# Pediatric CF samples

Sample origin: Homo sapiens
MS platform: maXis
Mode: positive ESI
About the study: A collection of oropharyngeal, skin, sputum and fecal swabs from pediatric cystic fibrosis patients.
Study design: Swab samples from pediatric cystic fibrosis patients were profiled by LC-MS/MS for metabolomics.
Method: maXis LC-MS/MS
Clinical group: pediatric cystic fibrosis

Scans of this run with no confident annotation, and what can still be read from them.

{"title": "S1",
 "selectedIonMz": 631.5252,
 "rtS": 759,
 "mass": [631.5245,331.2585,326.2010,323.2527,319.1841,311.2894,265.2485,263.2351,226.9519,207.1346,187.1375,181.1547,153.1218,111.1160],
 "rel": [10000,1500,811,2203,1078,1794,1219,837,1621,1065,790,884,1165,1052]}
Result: Best ion formula, uncertain: C38H72NaO5+. This ion alone may not settle the call.

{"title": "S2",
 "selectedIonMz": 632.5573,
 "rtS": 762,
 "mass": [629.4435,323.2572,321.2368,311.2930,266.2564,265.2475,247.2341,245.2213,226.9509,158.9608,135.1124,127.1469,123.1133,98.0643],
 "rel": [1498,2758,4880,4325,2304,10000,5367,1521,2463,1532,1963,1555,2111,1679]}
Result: Best ion formula, uncertain: C40H74NO4+. This ion alone may not settle the call. Much of the strong signal is not assigned to this ion.

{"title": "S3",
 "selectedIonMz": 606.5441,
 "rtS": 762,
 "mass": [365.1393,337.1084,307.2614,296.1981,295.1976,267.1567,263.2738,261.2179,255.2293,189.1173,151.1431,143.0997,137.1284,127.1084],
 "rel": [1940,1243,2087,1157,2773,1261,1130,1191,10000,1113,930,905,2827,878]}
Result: Best ion formula, uncertain: C38H72NO4+. Much of the strong signal is not assigned to this ion.

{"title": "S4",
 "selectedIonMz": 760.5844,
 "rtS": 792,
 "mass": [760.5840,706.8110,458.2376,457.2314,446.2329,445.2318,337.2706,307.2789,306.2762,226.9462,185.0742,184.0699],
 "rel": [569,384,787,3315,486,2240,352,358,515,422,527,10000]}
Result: The ion is C42H83NO8P+. A better scan would help confirm this.

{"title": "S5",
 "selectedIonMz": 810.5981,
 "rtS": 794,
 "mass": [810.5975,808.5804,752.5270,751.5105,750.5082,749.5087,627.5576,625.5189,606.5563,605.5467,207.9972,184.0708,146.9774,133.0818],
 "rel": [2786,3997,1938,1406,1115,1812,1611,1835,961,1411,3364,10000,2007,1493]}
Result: Main product ions: 625.5189 C41H69O4+, 605.5467 C39H73O4+. The ion is C46H85NO8P+.
